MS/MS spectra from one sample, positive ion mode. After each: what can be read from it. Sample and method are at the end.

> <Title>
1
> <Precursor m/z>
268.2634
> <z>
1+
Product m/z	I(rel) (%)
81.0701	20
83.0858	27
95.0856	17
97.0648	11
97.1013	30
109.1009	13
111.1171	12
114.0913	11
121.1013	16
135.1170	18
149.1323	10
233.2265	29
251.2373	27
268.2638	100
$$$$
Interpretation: Tentatively the lipid FA 17:1 amide (C17H33NO, [M+H]+). (p = 0.53). Retention time: 5.6 min.
Peak assignments: 268.2638 = precursor | 251.2373 = C17H31O+ (loss of NH3) | 233.2265 = C17H29+ (loss of H2O + NH3) | 135.1170 = C10H15+ (loss of C7H19NO) | 121.1013 = C9H13+ (loss of C8H21NO) | 114.0913 = C6H12NO+ (loss of C11H22) | 111.1171 = C8H15+ (loss of C9H19NO) | 109.1009 = C8H13+ (loss of C9H21NO) | 97.1013 = C7H13+ (loss of C10H21NO) | 97.0648 = C6H9O+ (loss of C11H25N) | 95.0856 = C7H11+ (loss of C10H23NO) | 83.0858 = C6H11+ (loss of C11H23NO) | 81.0701 = C6H9+ (loss of C11H25NO)

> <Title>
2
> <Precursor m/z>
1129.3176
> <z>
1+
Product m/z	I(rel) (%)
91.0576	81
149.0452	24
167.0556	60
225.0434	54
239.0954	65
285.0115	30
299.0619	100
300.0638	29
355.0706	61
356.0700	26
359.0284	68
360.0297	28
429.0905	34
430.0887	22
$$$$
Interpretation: Reads as siloxane background ion. (p = 0.95). Retention time: 6.1 min.

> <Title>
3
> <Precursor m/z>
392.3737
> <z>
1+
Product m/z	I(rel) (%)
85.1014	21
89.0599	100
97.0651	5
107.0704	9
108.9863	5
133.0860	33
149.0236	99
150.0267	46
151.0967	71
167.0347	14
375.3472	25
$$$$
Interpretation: Likely 2-[2-(2-hexadecoxyethoxy)ethoxy]ethanol, CCCCCCCCCCCCCCCCOCCOCCOCCO or a close isomer (C22H46O4, [M+NH4]+). (p = 0.71). Retention time: 6.0 min.
Peak assignments: 375.3472 = C22H47O4+ (loss of NH3) | 151.0967 = C6H15O4+ | 107.0704 = C4H11O3+ | 97.0651 = C6H9O+ | 85.1014 = C6H13+
Structure candidates for C22H46O4 [M+NH4]+, most likely first: 0.71 2-[2-(2-hexadecoxyethoxy)ethoxy]ethanol, CCCCCCCCCCCCCCCCOCCOCCOCCO | 0.29 other

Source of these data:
Species: Bacillus subtilis
MS platform: Q Exactive
Data set: Bacillus-Fungus interaction IV
